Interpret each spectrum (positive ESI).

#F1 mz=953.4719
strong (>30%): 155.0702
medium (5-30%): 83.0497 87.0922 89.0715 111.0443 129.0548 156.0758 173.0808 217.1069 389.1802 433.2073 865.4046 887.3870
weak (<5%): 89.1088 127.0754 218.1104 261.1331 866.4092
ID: By mass alone: 89.0715 C3H9N2O+, 87.0922 C4H11N2+, 83.0497 C5H7O+. Formula: undetermined. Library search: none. Retention time: 5.5 min.

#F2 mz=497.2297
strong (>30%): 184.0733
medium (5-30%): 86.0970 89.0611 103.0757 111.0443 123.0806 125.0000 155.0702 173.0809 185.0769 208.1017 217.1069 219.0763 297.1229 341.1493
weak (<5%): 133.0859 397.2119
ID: By mass alone: 103.0757 C5H11O2+, 86.0970 C5H12N+. Formula: undetermined. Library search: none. Retention time: 6.0 min.

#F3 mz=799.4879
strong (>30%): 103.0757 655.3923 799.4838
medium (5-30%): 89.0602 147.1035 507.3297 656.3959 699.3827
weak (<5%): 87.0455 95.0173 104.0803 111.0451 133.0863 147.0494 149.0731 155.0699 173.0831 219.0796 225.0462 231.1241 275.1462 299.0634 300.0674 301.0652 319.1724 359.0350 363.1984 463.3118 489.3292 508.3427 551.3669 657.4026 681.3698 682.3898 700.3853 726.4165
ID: By mass alone: 103.0757 C5H11O2+, 89.0602 C4H9O2+. Formula: undetermined. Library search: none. Retention time: 7.7 min.

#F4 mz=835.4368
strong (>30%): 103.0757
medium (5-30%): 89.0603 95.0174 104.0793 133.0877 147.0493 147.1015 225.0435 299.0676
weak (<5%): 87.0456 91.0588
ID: By mass alone: 103.0757 C5H11O2+, 89.0603 C4H9O2+. Formula: undetermined. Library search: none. Retention time: 10.7 min.

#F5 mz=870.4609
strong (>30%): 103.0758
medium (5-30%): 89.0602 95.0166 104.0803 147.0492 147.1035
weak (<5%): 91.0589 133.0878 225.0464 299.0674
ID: By mass alone: 103.0758 C5H11O2+, 89.0602 C4H9O2+. Formula: undetermined. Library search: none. Retention time: 10.7 min.

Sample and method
Species: Homo sapiens
Acquired on: Q Exactive
Preparation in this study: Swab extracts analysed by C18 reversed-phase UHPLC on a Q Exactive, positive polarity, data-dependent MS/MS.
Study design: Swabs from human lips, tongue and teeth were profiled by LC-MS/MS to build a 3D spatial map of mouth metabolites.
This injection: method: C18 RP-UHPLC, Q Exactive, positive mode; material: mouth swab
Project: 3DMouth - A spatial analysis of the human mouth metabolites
